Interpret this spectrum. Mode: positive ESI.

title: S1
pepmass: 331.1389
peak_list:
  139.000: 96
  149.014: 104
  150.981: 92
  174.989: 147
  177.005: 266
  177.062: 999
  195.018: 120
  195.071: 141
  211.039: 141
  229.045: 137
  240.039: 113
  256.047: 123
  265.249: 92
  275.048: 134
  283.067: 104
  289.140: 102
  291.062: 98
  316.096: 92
Ion formula probably C14H20N4NaO4+. Another ion of the same compound would help confirm this. (p = 0.57). It comes off at 0.5 min.

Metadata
Source given for the study: mixed oral bacterial isolates
MS platform: maXis
This injection: material: biofilm extract; medium: SHI medium with sucrose
Title: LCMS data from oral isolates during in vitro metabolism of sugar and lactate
